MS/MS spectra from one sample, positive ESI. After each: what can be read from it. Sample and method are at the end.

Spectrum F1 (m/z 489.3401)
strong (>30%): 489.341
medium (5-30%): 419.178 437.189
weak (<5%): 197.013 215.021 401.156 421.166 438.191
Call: Best ion formula, uncertain: C24H50NaO8+. Another ion of the same compound would help confirm this. Retention time: 6.6 min.

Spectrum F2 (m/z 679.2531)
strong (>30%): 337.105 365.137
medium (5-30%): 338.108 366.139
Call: Ranked ion formulas (unconfirmed): C40H39O10+, score 0.13. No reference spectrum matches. Retention time: 6.8 min.

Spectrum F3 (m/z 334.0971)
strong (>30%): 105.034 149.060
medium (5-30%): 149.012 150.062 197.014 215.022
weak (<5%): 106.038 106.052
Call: Formula: undetermined. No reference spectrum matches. Retention time: 7.1 min.

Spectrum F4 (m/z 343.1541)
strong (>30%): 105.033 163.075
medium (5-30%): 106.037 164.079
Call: Tentatively Di(propylene glycol) dibenzoate, CC(COCC(C)OC(=O)c1ccccc1)OC(=O)c1ccccc1 (C20H22O5, [M+H]+). Likely class: Benzene and substituted derivatives. Retention time: 7.2 min.
Assigned peaks: 163.075 C10H11O2+; 105.033 C7H5O+
Chance of each structure for C20H22O5 [M+H]+: Di(propylene glycol) dibenzoate, CC(COCC(C)OC(=O)c1ccccc1)OC(=O)c1ccccc1: 61%; 2-(2-benzoyloxypropoxy)propyl benzoate, CC(COC(=O)c1ccccc1)OCC(C)OC(=O)c1ccccc1: 11%; 3-(3-benzoyloxypropoxy)propyl benzoate, O=C(OCCCOCCCOC(=O)c1ccccc1)c1ccccc1: 10%; 2-(1-benzoyloxypropan-2-yloxy)propyl benzoate, CC(COC(=O)c1ccccc1)OC(C)COC(=O)c1ccccc1: 9%; not listed: 9%

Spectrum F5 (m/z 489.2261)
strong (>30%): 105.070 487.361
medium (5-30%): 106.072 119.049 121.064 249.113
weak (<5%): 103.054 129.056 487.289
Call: Best ion formula, uncertain: C30H33O6+. Another ion of the same compound would help confirm this. Retention time: 7.7 min.

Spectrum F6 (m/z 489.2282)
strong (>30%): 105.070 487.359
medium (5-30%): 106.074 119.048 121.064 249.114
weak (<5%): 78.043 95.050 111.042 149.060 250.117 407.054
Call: Best ion formula, uncertain: C30H33O6+. Another ion of the same compound would help confirm this. Retention time: 7.7 min.
Assigned peaks: 249.114 C14H17O4+; 121.064 C8H9O+; 119.048 C8H7O+; 105.070 C8H9+; 95.050 C6H7O+

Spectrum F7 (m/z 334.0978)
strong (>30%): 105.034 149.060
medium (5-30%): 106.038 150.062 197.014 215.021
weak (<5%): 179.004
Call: Formula: undetermined. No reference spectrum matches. Retention time: 7.7 min.

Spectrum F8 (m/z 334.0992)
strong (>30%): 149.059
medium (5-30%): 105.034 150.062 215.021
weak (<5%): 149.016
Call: Formula: undetermined. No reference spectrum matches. Retention time: 7.7 min.

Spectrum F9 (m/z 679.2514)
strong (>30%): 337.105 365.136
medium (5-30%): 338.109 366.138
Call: Ranked ion formulas (unconfirmed): C40H39O10+, score 0.12. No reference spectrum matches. Retention time: 7.8 min.

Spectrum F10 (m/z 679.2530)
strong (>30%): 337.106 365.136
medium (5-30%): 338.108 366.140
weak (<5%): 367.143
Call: Ranked ion formulas (unconfirmed): C40H39O10+, score 0.16. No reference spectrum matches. Retention time: 8.8 min.

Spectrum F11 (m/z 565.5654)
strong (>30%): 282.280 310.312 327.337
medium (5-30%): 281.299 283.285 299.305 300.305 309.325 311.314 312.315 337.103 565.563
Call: Likely N-[2-(hexadecanoylamino)ethyl]octadecanamide, CCCCCCCCCCCCCCCCCC(=O)NCCNC(=O)CCCCCCCCCCCCCCC or a close isomer (C36H72N2O2, [M+H]+). Likely class: Fatty Acyls. Retention time: 9.2 min.
Assigned peaks: 565.563 C36H73N2O2+ (precursor); 327.337 C20H43N2O+; 310.312 C20H40NO+; 309.325 C20H41N2+; 299.305 C18H39N2O+; 282.280 C18H36NO+
Chance of each structure for C36H72N2O2 [M+H]+: N-[2-(hexadecanoylamino)ethyl]octadecanamide, CCCCCCCCCCCCCCCCCC(=O)NCCNC(=O)CCCCCCCCCCCCCCC: 73%; not listed: 27%

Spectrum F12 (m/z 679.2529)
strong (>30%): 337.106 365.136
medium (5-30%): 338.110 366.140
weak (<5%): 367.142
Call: Ranked ion formulas (unconfirmed): C40H39O10+, score 0.13. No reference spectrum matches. Retention time: 9.3 min.

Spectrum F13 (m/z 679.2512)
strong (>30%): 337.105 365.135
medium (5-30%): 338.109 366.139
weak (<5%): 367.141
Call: Ranked ion formulas (unconfirmed): C40H39O10+, score 0.14. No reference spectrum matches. Retention time: 9.9 min.

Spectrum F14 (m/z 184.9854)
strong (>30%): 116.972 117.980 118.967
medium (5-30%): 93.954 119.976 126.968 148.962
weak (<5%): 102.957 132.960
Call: Likely inorganic or metal-containing ion. Retention time: 10.3 min.

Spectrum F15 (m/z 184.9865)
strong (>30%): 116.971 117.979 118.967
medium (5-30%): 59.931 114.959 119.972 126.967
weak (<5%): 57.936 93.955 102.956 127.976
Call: Likely inorganic or metal-containing ion. Retention time: 10.4 min.

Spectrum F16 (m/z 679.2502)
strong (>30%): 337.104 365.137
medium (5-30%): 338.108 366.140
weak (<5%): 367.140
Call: Ranked ion formulas (unconfirmed): C29H43O18+, score 0.10. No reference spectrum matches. Retention time: 10.4 min.

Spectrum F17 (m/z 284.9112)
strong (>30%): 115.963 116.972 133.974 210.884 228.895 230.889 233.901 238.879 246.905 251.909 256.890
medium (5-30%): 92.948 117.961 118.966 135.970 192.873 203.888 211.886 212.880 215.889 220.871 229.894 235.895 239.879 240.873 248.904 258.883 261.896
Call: Likely inorganic or metal-containing ion. Retention time: 10.5 min.

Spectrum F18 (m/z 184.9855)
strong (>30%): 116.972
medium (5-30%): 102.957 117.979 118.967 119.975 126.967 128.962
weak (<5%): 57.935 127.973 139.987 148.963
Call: Likely inorganic or metal-containing ion. Retention time: 10.5 min.

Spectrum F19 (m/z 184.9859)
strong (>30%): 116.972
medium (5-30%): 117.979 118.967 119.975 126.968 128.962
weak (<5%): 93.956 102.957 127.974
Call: Likely inorganic or metal-containing ion. Retention time: 10.6 min.

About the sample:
MS platform: maXis
Method: C18 RP-UPLC maXis Impact positive mode
Run type: blank
